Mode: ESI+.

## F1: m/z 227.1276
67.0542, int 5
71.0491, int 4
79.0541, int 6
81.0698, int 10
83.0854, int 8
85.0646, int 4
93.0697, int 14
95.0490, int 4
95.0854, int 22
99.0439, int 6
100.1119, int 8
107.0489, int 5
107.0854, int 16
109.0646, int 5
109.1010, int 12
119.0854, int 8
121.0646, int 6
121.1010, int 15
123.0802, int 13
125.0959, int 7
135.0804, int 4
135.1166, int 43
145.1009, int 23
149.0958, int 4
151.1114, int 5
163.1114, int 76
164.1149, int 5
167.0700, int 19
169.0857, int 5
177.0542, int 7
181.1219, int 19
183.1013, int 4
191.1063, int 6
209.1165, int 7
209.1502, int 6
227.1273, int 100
Likely formula C12H18O4 ([M+H]+, ion C12H19O4+). Observed at 4.1 min.
Peak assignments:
  227.1273: C12H19O4+ precursor
  209.1165: C12H17O3+ (loss of H2O)
  191.1063: C12H15O2+ (loss of 2 H2O)
  183.1013: C10H15O3+ (loss of C2H4O)
  181.1219: C11H17O2+ (loss of CH2O2)
  169.0857: C9H13O3+ (loss of C3H6O)
  167.0700: C9H11O3+ (loss of C3H8O)
  163.1114: C11H15O+ (loss of CH2O2 + H2O)
  151.1114: C10H15O+ (loss of C2H4O3)
  149.0958: C10H13O+ (loss of C2H6O3)
  145.1009: C11H13+ (loss of CH6O4)
  135.1166: C10H15+ (loss of C2H4O4)
  135.0804: C9H11O+ (loss of C3H8O3)
  125.0959: C8H13O+
  123.0802: C8H11O+
  121.1010: C9H13+
  121.0646: C8H9O+
  119.0854: C9H11+
  109.1010: C8H13+
  109.0646: C7H9O+
  107.0854: C8H11+
  107.0489: C7H7O+
  99.0439: C5H7O2+
  95.0854: C7H11+
  95.0490: C6H7O+
  93.0697: C7H9+
  85.0646: C5H9O+
  83.0854: C6H11+
  81.0698: C6H9+
  79.0541: C6H7+
  71.0491: C4H7O+
  67.0542: C5H7+

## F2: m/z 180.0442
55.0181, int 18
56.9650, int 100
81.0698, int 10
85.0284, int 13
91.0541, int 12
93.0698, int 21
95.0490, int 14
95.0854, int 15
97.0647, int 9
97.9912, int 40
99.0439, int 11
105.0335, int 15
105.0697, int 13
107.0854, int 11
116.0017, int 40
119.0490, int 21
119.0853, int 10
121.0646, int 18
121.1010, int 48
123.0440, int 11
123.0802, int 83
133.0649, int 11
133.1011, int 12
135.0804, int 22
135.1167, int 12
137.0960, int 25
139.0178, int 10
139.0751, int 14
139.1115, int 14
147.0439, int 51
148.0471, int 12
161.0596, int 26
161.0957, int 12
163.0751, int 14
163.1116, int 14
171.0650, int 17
Fragments with one fitting formula: 105.0697 C8H9+, 85.0284 C4H5O2+, 55.0181 C3H3O+. No formula scored well. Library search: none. Observed at 4.1 min.

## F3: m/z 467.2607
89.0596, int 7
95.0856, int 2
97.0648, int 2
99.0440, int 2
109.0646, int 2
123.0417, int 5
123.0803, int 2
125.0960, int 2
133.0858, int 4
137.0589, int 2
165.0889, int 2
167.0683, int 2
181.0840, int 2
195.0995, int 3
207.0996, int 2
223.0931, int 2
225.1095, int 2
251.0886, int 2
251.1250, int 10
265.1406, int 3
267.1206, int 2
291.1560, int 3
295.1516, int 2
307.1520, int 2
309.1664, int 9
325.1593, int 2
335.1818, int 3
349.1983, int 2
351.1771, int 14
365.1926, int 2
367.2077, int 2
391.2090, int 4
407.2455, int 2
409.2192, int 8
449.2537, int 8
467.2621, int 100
Likely formula C23H40O8 ([M+Na]+, ion C23H40NaO8+). A better scan would help confirm this. Observed at 4.1 min.
Peak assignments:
  467.2621: C23H40NaO8+ precursor
  409.2192: C20H34NaO7+ (loss of C3H6O)
  391.2090: C20H32NaO6+ (loss of C3H8O2)
  367.2077: C18H32NaO6+
  365.1926: C18H30NaO6+
  351.1771: C17H28NaO6+
  349.1983: C18H30NaO5+
  335.1818: C17H28NaO5+
  309.1664: C15H26NaO5+
  307.1520: C15H24NaO5+
  295.1516: C14H24NaO5+
  291.1560: C15H24NaO4+
  267.1206: C12H20NaO5+
  265.1406: C13H22NaO4+
  251.1250: C12H20NaO4+
  251.0886: C11H16NaO5+
  225.1095: C10H18NaO4+
  223.0931: C10H16NaO4+
  207.0996: C10H16NaO3+
  195.0995: C9H16NaO3+
  181.0840: C8H14NaO3+
  167.0683: C7H12NaO3+
  165.0889: C8H14NaO2+
  137.0589: C8H9O2+
  133.0858: C6H13O3+
  125.0960: C8H13O+
  123.0803: C8H11O+
  123.0417: C5H8NaO2+
  109.0646: C7H9O+
  99.0440: C5H7O2+
  97.0648: C6H9O+
  95.0856: C7H11+
  89.0596: C4H9O2+

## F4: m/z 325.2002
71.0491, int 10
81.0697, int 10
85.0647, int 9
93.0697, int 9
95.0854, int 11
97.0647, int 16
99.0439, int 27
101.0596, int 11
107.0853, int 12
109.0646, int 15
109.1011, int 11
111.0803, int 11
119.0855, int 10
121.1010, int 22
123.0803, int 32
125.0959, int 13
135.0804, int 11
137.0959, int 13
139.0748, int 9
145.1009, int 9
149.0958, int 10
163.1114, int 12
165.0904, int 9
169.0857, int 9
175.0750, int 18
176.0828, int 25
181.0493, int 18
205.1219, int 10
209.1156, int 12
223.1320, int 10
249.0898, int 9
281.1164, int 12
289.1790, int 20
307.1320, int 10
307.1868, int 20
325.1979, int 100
Neutral losses: 2 H2O to 289.1790. Ranked ion formulas (unconfirmed): C18H29O5+ 0.89. Assuming C18H29O5+: peaks explained: 289.1790 C18H25O3+, 223.1320 C13H19O3+, 205.1219 C13H17O2+, 181.0493 C9H9O4+, 175.0750 C11H11O2+, 169.0857 C9H13O3+, 165.0904 C10H13O2+, 163.1114 C11H15O+, 149.0958 C10H13O+, 145.1009 C11H13+, 139.0748 C8H11O2+, 137.0959 C9H13O+, 135.0804 C9H11O+, 125.0959 C8H13O+, 123.0803 C8H11O+, 121.1010 C9H13+, 119.0855 C9H11+, 111.0803 C7H11O+, 109.1011 C8H13+, 109.0646 C7H9O+, 107.0853 C8H11+, 101.0596 C5H9O2+, 99.0439 C5H7O2+, 97.0647 C6H9O+, 95.0854 C7H11+, 93.0697 C7H9+, 85.0647 C5H9O+, 81.0697 C6H9+, 71.0491 C4H7O+. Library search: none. Observed at 3.9 min.

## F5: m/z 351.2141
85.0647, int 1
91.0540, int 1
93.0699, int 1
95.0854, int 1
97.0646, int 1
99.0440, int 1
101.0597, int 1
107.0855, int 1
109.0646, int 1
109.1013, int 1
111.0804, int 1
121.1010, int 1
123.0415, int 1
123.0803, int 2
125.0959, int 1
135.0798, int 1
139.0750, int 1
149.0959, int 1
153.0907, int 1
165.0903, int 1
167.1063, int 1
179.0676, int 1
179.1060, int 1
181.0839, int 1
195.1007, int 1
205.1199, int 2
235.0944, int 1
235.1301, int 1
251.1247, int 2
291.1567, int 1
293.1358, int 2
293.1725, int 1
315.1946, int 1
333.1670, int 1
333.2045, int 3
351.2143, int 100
Ion formula probably C18H32NaO5+. Observed at 3.9 min.
Peak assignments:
  351.2143: C18H32NaO5+ precursor
  293.1725: C15H26NaO4+ (loss of C3H6O)
  293.1358: C14H22NaO5+ (loss of C4H10)
  291.1567: C15H24NaO4+ (loss of C3H8O)
  251.1247: C12H20NaO4+
  235.1301: C12H20NaO3+
  235.0944: C11H16NaO4+
  205.1199: C11H18NaO2+
  195.1007: C11H15O3+
  181.0839: C8H14NaO3+
  179.1060: C11H15O2+
  179.0676: C8H12NaO3+
  167.1063: C10H15O2+
  165.0903: C10H13O2+
  153.0907: C9H13O2+
  149.0959: C10H13O+
  139.0750: C8H11O2+
  135.0798: C9H11O+
  125.0959: C8H13O+
  123.0803: C8H11O+
  123.0415: C5H8NaO2+
  121.1010: C9H13+
  111.0804: C7H11O+
  109.1013: C8H13+
  109.0646: C7H9O+
  107.0855: C8H11+
  101.0597: C5H9O2+
  99.0440: C5H7O2+
  97.0646: C6H9O+
  95.0854: C7H11+
  93.0699: C7H9+
  91.0540: C7H7+
  85.0647: C5H9O+

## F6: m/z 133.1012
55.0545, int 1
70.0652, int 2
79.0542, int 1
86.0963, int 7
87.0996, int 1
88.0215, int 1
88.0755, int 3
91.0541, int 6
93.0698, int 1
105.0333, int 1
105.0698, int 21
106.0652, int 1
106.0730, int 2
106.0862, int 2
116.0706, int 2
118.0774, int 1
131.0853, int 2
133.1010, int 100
Neutral losses: C2H4 to 105.0698, C3H6 to 91.0541. Fragments with one fitting formula: 131.0853 C10H11+, 105.0698 C8H9+, 93.0698 C7H9+, 91.0541 C7H7+. No formula scored well. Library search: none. Observed at 4.0 min.

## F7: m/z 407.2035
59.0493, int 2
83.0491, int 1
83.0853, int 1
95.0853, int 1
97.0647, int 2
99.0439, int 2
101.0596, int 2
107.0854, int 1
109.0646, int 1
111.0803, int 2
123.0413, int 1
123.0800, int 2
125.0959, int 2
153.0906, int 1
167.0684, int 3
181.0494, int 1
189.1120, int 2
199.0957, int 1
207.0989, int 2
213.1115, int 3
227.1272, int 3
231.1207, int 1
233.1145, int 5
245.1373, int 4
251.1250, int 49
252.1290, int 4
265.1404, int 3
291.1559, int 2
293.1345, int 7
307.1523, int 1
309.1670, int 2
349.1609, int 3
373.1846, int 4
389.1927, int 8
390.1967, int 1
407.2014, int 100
Likely formula C20H32O7 ([M+Na]+, ion C20H32NaO7+). A better scan would help confirm this. Observed at 4.1 min.
Peak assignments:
  407.2014: C20H32NaO7+ precursor
  389.1927: C20H30NaO6+ (loss of H2O)
  349.1609: C17H26NaO6+ (loss of C3H6O)
  265.1404: C13H22NaO4+
  251.1250: C12H20NaO4+
  245.1373: C12H21O5+
  233.1145: C12H18NaO3+
  227.1272: C12H19O4+
  213.1115: C11H17O4+
  167.0684: C7H12NaO3+
  125.0959: C8H13O+
  123.0800: C8H11O+
  111.0803: C7H11O+
  99.0439: C5H7O2+
  59.0493: C3H7O+

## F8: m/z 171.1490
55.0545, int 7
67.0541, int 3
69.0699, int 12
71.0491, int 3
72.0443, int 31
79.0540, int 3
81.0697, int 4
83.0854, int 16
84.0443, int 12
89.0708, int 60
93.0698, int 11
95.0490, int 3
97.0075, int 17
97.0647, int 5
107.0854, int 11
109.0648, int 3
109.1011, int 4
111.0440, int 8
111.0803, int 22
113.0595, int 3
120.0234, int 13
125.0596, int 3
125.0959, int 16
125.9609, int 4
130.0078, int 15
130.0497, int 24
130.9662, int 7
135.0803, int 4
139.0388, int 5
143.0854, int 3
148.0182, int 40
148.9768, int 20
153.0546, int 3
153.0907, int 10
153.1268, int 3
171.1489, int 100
Likely formula C9H18N2O ([M+H]+, ion C9H19N2O+). Observed at 3.9 min.
Peak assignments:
  171.1489: C9H19N2O+ precursor
  125.0959: C8H13O+ (loss of CH6N2)
  111.0803: C7H11O+ (loss of C2H8N2)
  109.1011: C8H13+ (loss of CH6N2O)
  107.0854: C8H11+ (loss of CH8N2O)
  97.0647: C6H9O+ (loss of C3H10N2)
  93.0698: C7H9+ (loss of C2H10N2O)
  89.0708: C3H9N2O+ (loss of C6H10)
  84.0443: C4H6NO+ (loss of C5H13N)
  83.0854: C6H11+ (loss of C3H8N2O)
  81.0697: C6H9+ (loss of C3H10N2O)
  79.0540: C6H7+ (loss of C3H12N2O)
  72.0443: C3H6NO+ (loss of C6H13N)
  71.0491: C4H7O+
  69.0699: C5H9+
  67.0541: C5H7+
  55.0545: C4H7+
Structure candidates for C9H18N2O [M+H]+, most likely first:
  0.13 3-Cyclohexyl-1,1-dimethylurea, CN(C)C(=O)NC1CCCCC1
  0.87 none of these

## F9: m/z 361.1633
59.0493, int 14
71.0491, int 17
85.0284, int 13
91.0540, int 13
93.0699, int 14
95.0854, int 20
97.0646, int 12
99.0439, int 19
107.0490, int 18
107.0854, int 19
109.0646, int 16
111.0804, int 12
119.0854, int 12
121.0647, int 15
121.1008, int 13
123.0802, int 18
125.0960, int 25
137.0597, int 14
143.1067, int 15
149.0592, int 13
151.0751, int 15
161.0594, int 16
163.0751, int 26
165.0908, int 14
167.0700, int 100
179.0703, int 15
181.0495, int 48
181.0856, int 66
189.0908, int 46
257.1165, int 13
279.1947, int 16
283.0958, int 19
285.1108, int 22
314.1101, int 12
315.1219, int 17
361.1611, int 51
Possibly a dimer of the ion at 181.0856. Neutral losses: C2H6O to 315.1219. Fragments with one fitting formula: 143.1067 C8H15O2+, 137.0597 C8H9O2+, 125.0960 C8H13O+, 123.0802 C8H11O+, 121.1008 C9H13+, 121.0647 C8H9O+, 119.0854 C9H11+, 111.0804 C7H11O+, 109.0646 C7H9O+, 107.0854 C8H11+, 107.0490 C7H7O+, 99.0439 C5H7O2+, 97.0646 C6H9O+, 95.0854 C7H11+, 93.0699 C7H9+, 91.0540 C7H7+, 85.0284 C4H5O2+, 71.0491 C4H7O+, 59.0493 C3H7O+. Ranked ion formulas (unconfirmed): C20H25O6+ 0.27. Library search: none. Observed at 4.1 min.

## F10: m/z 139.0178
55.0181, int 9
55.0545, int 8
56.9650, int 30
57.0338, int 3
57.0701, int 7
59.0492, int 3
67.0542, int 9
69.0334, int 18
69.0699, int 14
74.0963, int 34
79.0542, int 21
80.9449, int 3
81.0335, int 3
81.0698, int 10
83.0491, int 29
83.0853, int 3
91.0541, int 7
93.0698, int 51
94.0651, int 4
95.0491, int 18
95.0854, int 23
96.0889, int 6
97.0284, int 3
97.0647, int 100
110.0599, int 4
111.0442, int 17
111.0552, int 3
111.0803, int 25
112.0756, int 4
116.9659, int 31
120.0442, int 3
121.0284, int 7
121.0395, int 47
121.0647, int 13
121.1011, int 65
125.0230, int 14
Fragments with one fitting formula: 55.0545 C4H7+. No formula scored well. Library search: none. Observed at 4.1 min.

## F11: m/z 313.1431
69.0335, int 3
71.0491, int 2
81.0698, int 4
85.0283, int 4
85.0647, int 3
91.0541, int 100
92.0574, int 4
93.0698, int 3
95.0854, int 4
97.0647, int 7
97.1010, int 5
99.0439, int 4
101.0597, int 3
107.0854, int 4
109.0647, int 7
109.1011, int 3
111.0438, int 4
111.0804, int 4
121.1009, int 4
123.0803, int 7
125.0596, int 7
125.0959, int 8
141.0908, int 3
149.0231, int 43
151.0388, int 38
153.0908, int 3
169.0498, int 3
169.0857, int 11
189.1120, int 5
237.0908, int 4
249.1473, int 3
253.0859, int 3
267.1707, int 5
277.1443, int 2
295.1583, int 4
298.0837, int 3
[M+H]+ of C19H20O4; a weak lead is Benzyl butyl phthalate, CCCCOC(=O)c1ccccc1C(=O)OCc1ccccc1 or something close to it. Observed at 4.0 min.
Peak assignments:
  237.0908: C16H13O2+ (loss of C3H8O2)
  169.0857: C9H13O3+
  151.0388: C8H7O3+
  149.0231: C8H5O3+
  125.0959: C8H13O+
  125.0596: C7H9O2+
  123.0803: C8H11O+
  109.0647: C7H9O+
  97.1010: C7H13+
  97.0647: C6H9O+
  95.0854: C7H11+
  91.0541: C7H7+
Structure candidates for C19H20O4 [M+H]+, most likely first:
  0.62 Benzyl butyl phthalate, CCCCOC(=O)c1ccccc1C(=O)OCc1ccccc1
  0.38 none of these

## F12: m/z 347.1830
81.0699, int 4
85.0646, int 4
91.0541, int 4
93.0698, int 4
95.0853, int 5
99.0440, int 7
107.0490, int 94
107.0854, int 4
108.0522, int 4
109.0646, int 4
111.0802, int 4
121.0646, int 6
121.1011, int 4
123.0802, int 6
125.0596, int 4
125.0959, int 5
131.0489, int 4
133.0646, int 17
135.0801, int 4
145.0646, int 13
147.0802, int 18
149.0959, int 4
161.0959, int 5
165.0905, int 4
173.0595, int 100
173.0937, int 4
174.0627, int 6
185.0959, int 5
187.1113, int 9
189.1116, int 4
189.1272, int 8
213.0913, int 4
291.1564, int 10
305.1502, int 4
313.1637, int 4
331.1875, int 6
Likely formula C18H28O5 ([M+Na]+, ion C18H28NaO5+). Another ion of the same compound would help confirm this. Observed at 4.0 min.
Peak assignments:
  291.1564: C15H24NaO4+ (loss of C3H4O)
  189.1272: C13H17O+
  187.1113: C13H15O+
  185.0959: C13H13O+
  173.0937: C10H14NaO+
  173.0595: C11H9O2+
  165.0905: C10H13O2+
  161.0959: C11H13O+
  149.0959: C10H13O+
  147.0802: C10H11O+
  145.0646: C10H9O+
  135.0801: C9H11O+
  133.0646: C9H9O+
  125.0959: C8H13O+
  125.0596: C7H9O2+
  123.0802: C8H11O+
  121.0646: C8H9O+
  109.0646: C7H9O+
  107.0854: C8H11+
  107.0490: C7H7O+
  99.0440: C5H7O2+
  95.0853: C7H11+
  93.0698: C7H9+
  91.0541: C7H7+

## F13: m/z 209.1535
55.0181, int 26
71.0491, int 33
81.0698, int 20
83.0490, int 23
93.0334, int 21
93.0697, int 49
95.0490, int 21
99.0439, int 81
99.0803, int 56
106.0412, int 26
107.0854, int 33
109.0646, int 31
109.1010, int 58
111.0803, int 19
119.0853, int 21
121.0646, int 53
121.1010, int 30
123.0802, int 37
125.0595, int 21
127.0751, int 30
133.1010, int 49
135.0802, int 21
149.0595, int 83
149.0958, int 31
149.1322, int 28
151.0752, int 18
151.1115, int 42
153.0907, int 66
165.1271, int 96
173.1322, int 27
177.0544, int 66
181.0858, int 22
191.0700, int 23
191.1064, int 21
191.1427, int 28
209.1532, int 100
Likely formula C13H20O2 ([M+H]+, ion C13H21O2+). Observed at 3.9 min.
Peak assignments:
  209.1532: C13H21O2+ precursor
  191.1427: C13H19O+ (loss of H2O)
  173.1322: C13H17+ (loss of 2 H2O)
  165.1271: C11H17O+ (loss of C2H4O)
  153.0907: C9H13O2+ (loss of C4H8)
  151.1115: C10H15O+ (loss of C3H6O)
  151.0752: C9H11O2+ (loss of C4H10)
  149.1322: C11H17+ (loss of C2H4O2)
  149.0958: C10H13O+ (loss of C3H8O)
  135.0802: C9H11O+ (loss of C4H10O)
  133.1010: C10H13+ (loss of C3H8O2)
  127.0751: C7H11O2+ (loss of C6H10)
  125.0595: C7H9O2+ (loss of C6H12)
  123.0802: C8H11O+ (loss of C5H10O)
  121.1010: C9H13+ (loss of C4H8O2)
  121.0646: C8H9O+ (loss of C5H12O)
  119.0853: C9H11+ (loss of C4H10O2)
  111.0803: C7H11O+ (loss of C6H10O)
  109.1010: C8H13+
  109.0646: C7H9O+
  107.0854: C8H11+
  106.0412: C7H6O+•
  99.0803: C6H11O+
  99.0439: C5H7O2+
  95.0490: C6H7O+
  93.0697: C7H9+
  93.0334: C6H5O+
  83.0490: C5H7O+
  81.0698: C6H9+
  71.0491: C4H7O+
  55.0181: C3H3O+

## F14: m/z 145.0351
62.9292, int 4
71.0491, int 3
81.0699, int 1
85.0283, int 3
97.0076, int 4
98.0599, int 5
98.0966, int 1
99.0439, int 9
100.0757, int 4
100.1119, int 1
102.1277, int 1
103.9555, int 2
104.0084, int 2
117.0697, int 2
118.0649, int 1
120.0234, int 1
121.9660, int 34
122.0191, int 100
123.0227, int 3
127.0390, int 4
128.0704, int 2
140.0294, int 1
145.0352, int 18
Fragments with one fitting formula: 99.0439 C5H7O2+. No formula scored well. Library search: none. Observed at 3.9 min.

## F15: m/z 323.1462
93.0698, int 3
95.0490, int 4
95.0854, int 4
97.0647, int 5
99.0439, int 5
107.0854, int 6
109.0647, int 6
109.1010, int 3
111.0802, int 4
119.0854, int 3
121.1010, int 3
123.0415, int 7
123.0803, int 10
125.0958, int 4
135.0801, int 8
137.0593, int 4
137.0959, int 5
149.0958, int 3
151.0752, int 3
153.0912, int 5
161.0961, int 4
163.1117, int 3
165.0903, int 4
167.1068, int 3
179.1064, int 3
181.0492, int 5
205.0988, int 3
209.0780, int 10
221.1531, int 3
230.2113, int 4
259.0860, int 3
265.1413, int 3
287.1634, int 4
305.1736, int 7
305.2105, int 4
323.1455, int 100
Ion formula probably C15H24NaO6+. Observed at 3.9 min.
Peak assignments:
  323.1455: C15H24NaO6+ precursor
  265.1413: C13H22NaO4+ (loss of C2H2O2)
  221.1531: C14H21O2+
  209.0780: C9H14NaO4+
  181.0492: C9H9O4+
  179.1064: C11H15O2+
  167.1068: C10H15O2+
  165.0903: C10H13O2+
  163.1117: C11H15O+
  161.0961: C11H13O+
  153.0912: C9H13O2+
  151.0752: C9H11O2+
  149.0958: C10H13O+
  137.0959: C9H13O+
  137.0593: C8H9O2+
  135.0801: C9H11O+
  125.0958: C8H13O+
  123.0803: C8H11O+
  123.0415: C5H8NaO2+
  121.1010: C9H13+
  119.0854: C9H11+
  111.0802: C7H11O+
  109.1010: C8H13+
  109.0647: C7H9O+
  107.0854: C8H11+
  99.0439: C5H7O2+
  97.0647: C6H9O+
  95.0854: C7H11+
  95.0490: C6H7O+
  93.0698: C7H9+

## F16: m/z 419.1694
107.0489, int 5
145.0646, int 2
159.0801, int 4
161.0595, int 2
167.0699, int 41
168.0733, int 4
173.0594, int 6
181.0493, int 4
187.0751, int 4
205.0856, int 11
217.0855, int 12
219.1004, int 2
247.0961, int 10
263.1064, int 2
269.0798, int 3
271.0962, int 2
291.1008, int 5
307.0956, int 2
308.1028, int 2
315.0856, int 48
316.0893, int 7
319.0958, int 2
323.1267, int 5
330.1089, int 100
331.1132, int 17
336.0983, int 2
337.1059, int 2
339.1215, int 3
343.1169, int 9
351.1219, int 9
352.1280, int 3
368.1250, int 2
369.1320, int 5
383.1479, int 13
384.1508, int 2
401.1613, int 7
[M+H]+ of C22H26O8; probably syringaresinol, COc1cc(C2OCC3C(c4cc(OC)c(O)c(OC)c4)OCC23)cc(OC)c1O or a near isomer. Observed at 4.1 min.
Peak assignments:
  383.1479: C22H23O6+ (loss of 2 H2O)
  369.1320: C21H21O6+ (loss of CH6O2)
  351.1219: C21H19O5+ (loss of CH8O3)
  343.1169: C19H19O6+ (loss of C3H8O2)
  330.1089: C18H18O6+•
  323.1267: C20H19O4+ (loss of C2H8O4)
  315.0856: C17H15O6+
  291.1008: C19H15O3+
  247.0961: C14H15O4+
  217.0855: C13H13O3+
  205.0856: C12H13O3+
  173.0594: C11H9O2+
  167.0699: C9H11O3+
  107.0489: C7H7O+
Structure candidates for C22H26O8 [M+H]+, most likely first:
  0.34 syringaresinol, COc1cc(C2OCC3C(c4cc(OC)c(O)c(OC)c4)OCC23)cc(OC)c1O
  0.66 none of these

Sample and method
Source given for the study: built environment
Instrument: Q Exactive
Sample: method: C18 positive ESI Q Exactive Plus; surface location: floor_by_exit; extract: 50% ethanol; setting: research building; material: cloth surface swab
Study: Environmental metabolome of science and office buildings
Keywords: built environment
